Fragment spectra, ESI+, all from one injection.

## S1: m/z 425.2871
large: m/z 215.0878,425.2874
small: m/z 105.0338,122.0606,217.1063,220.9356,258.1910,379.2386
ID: Likely formula C22H42O6 ([M+Na]+, ion C22H42NaO6+). A better scan would help confirm this. tR 5.9 min.
Peaks:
105.0338 C7H5O+
215.0878 C8H16NaO5+
217.1063 C10H17O5+
425.2874 C22H42NaO6+ (precursor)

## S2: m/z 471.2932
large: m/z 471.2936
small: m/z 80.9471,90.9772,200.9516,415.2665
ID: Ion formula probably C25H43O8+. A better scan would help confirm this. tR 7.9 min.

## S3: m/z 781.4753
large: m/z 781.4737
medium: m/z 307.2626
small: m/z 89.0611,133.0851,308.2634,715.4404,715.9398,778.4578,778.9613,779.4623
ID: Ion formula probably C42H69O13+. A better scan would help confirm this. tR 6.6 min.
Peaks:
133.0851 C6H13O3+
307.2626 C20H35O2+
715.4404 C41H63O10+ (loss of CH6O3)
781.4737 C42H69O13+ (precursor)
Structure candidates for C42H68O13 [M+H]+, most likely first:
Saikosaponin A, CC1OC(OC2CCC3(C)C(CCC4(C)C3C=CC35OCC6(CCC(C)(C)CC63)C(O)CC45C)C2(C)CO)C(O)C(OC2OC(CO)C(O)C(O)C2O)C1O (30%)
other (70%)

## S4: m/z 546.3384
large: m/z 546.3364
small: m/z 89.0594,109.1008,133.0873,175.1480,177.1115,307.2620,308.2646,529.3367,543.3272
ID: Low-mass fragments fit 109.1008 C8H13+, 89.0594 C4H9O2+. Often a marker: 89.0594 (polyethylene glycol unit); isomers are possible. Formula: undetermined. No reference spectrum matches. tR 6.8 min.

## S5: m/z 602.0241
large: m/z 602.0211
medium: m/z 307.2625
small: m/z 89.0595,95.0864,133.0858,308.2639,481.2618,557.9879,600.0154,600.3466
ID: Low-mass fragments fit 133.0858 C6H13O3+, 89.0595 C4H9O2+. Often a marker: 133.0858 (polyethylene glycol unit), 89.0595 (polyethylene glycol unit); isomers are possible. Formula: undetermined. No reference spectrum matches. tR 6.6 min.

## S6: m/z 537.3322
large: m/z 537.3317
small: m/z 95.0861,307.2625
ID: Ion formula probably C32H45N2O5+. tR 7.9 min.
Peaks:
95.0861 C7H11+
307.2625 C20H35O2+
537.3317 C32H45N2O5+ (precursor)

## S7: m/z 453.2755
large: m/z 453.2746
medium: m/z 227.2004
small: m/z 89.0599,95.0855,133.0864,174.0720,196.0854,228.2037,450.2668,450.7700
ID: Tentatively Repaglinide, CCOc1cc(CC(=O)NC(CC(C)C)c2ccccc2N2CCCCC2)ccc1C(=O)O (C27H36N2O4, [M+H]+). A better scan would help confirm this. tR 6.9 min.
Peaks:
227.2004 C14H27O2+
453.2746 C27H37N2O4+ (precursor)
Structure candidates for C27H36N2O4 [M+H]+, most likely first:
Repaglinide, CCOc1cc(CC(=O)NC(CC(C)C)c2ccccc2N2CCCCC2)ccc1C(=O)O (56%)
other (44%)

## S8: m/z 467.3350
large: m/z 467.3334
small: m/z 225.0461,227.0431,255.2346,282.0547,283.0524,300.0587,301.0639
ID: Reads as siloxane background ion. A better scan would help confirm this. tR 7.7 min.

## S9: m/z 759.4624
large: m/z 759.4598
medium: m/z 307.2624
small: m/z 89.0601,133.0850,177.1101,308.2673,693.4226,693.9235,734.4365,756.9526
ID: Low-mass fragments fit 89.0601 C4H9O2+. Often a marker: 89.0601 (polyethylene glycol unit); isomers are possible. Formula: undetermined. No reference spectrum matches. tR 6.5 min.

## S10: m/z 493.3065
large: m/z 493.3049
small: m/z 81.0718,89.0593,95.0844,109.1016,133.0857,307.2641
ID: Ion formula probably C30H41N2O4+. A better scan would help confirm this. tR 7.9 min.

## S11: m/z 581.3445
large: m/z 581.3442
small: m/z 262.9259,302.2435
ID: Ion formula probably C33H54ClO4S+. A better scan would help confirm this. tR 7.5 min.

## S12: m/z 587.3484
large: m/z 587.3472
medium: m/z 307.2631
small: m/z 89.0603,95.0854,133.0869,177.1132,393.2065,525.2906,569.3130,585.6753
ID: Low-mass fragments fit 95.0854 C7H11+. Formula: undetermined. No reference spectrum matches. tR 6.5 min.

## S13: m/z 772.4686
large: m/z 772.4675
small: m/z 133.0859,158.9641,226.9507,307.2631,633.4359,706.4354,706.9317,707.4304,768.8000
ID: Low-mass fragments fit 133.0859 C6H13O3+. Often a marker: 133.0859 (polyethylene glycol unit); isomers are possible. Formula: undetermined. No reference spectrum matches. tR 7.5 min.

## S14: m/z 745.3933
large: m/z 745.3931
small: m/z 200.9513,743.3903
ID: Ion formula probably C43H54N4NaO6+. This ion alone may not settle the call. tR 6.0 min.

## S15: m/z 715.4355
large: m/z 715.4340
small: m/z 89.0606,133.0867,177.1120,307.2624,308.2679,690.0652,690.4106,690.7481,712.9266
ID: Formula: undetermined. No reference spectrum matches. tR 6.5 min.

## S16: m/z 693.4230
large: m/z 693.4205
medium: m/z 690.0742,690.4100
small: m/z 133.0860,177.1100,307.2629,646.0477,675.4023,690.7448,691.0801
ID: Low-mass fragments fit 133.0860 C6H13O3+. Often a marker: 133.0860 (polyethylene glycol unit); isomers are possible. Formula: undetermined. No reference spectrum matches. tR 6.5 min.

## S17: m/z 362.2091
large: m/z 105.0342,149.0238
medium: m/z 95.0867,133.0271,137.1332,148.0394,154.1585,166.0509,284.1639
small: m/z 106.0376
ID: Low-mass fragments fit 154.1585 C10H20N+. Formula: undetermined. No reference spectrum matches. tR 6.0 min.

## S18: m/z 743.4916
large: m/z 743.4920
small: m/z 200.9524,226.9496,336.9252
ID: The ion is C38H72NaO12+. This ion alone may not settle the call. tR 8.0 min.

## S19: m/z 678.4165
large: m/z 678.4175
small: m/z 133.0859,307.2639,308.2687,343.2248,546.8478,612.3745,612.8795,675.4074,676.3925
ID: Low-mass fragments fit 133.0859 C6H13O3+. Often a marker: 133.0859 (polyethylene glycol unit); isomers are possible. Formula: undetermined. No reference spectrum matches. tR 6.7 min.

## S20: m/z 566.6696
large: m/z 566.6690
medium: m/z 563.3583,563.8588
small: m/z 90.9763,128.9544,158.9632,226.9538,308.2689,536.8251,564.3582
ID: Reads as inorganic or metal-containing ion. tR 7.5 min.

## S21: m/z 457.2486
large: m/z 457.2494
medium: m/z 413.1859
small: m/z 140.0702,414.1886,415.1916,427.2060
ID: The ion is C29H33N2O3+. Class: Benzopyrans. tR 6.1 min.
Peaks:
140.0702 C7H10NO2+
413.1859 C26H25N2O3+ (loss of C3H8)
457.2494 C29H33N2O3+ (precursor)
Structure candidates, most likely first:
CCN(CC)c1ccc2c(-c3ccccc3C(=O)OC)c3ccc(=[N+](CC)CC)cc-3oc2c1 as [M]+ (26%)
CCN(CC)c1ccc2c(c1)Oc1cc(N(CC)CC)ccc1C21OC(=O)c2cc(C)ccc21 as [M+H]+ (4%)
other (70%)

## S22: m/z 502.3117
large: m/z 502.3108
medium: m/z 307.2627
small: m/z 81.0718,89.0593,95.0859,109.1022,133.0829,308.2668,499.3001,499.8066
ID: Low-mass fragments fit 95.0859 C7H11+, 89.0593 C4H9O2+. Often a marker: 89.0593 (polyethylene glycol unit); isomers are possible. Formula: undetermined. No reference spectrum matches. tR 6.8 min.

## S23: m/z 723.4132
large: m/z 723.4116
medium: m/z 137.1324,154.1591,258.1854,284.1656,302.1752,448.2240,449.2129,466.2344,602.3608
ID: Likely formula C43H54N4O6 ([M+H]+, ion C43H55N4O6+). tR 6.0 min.
Peaks:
137.1324 C10H17+
154.1591 C10H20N+
258.1854 C17H24NO+
302.1752 C18H24NO3+
723.4116 C43H55N4O6+ (precursor)

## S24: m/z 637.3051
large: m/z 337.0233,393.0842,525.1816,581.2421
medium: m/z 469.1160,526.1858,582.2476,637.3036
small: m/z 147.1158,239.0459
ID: Ion formula probably C33H51O8P2+. tR 8.2 min.
Peaks:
147.1158 C11H15+
239.0459 C11H12O4P+
337.0233 C11H15O8P2+
469.1160 C21H27O8P2+
581.2421 C29H43O8P2+ (loss of C4H8)
637.3036 C33H51O8P2+ (precursor)
Structure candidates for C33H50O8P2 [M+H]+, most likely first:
CC(C)(C)c1ccc(OP2(=O)OCC3(CO2)COP(=O)(Oc2ccc(C(C)(C)C)cc2C(C)(C)C)OC3)c(C(C)(C)C)c1 (47%)
other (53%)

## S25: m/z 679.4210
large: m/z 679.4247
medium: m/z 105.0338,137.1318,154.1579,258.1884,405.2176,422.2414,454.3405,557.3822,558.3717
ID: Likely formula C42H54N4O4 ([M+H]+, ion C42H55N4O4+). tR 6.4 min.
Peaks:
105.0338 C7H5O+
137.1318 C10H17+
154.1579 C10H20N+
405.2176 C25H29N2O3+
454.3405 C28H44N3O2+
557.3822 C35H49N4O2+
558.3717 C40H48NO+
679.4247 C42H55N4O4+ (precursor)

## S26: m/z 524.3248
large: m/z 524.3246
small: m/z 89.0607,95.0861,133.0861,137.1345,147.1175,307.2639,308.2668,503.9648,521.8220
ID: Low-mass fragments fit 133.0861 C6H13O3+. Often a marker: 133.0861 (polyethylene glycol unit); isomers are possible. Formula: undetermined. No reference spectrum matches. tR 6.8 min.

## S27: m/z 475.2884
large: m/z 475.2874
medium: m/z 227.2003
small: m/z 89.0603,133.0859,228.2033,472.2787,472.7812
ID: Tentative formulas, best first: C28H43O4S+ 0.25. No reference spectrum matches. tR 6.9 min.

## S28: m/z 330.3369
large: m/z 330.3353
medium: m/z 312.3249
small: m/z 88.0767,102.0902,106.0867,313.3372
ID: The ion is C20H44NO2+. A better scan would help confirm this. tR 6.5 min.
Peaks:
106.0867 C4H12NO2+
312.3249 C20H42NO+ (loss of H2O)
330.3353 C20H44NO2+ (precursor)
Structure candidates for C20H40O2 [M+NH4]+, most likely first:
eicosanoate, CCCCCCCCCCCCCCCCCCCC(=O)O (30%)
other (70%)

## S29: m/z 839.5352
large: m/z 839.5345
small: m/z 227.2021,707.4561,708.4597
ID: [M+Na]+ of C40H80O16; a weak lead is CCCCCCCCCCCC(=O)OCCOCCOCCOCCOCCOCCOCCOCCOCCOCCOCCOCCOCCOCCO or something close to it. tR 6.9 min.
Peaks:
707.4561 C34H68NaO13+
839.5345 C40H80NaO16+ (precursor)

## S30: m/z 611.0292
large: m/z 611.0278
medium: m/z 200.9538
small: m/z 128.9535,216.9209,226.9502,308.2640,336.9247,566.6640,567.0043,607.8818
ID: Reads as inorganic or metal-containing ion. tR 7.5 min.

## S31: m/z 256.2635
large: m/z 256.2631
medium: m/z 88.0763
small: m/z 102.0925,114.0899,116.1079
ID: [M+H]+ of C16H33NO; a weak lead is Palmitamide, CCCCCCCCCCCCCCCC(N)=O or something close to it. tR 7.8 min.

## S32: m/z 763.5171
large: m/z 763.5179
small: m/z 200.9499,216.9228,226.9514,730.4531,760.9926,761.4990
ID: Ion formula probably C38H76NaO13+. A better scan would help confirm this. tR 8.2 min.

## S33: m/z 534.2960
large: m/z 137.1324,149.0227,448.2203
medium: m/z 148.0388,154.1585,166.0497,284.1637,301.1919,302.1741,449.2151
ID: Low-mass fragments fit 154.1585 C10H20N+, 137.1324 C10H17+. Formula: undetermined. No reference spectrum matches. tR 6.2 min.

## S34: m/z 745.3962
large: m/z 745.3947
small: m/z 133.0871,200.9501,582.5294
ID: Ion formula probably C43H54N4NaO6+. This ion alone may not settle the call. tR 6.0 min.

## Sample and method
Source given for the study: Marine Sediment
Instrument: impact
Run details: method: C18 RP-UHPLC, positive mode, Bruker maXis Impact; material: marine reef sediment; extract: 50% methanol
Title: SEED Sediment Samples Dec 2018
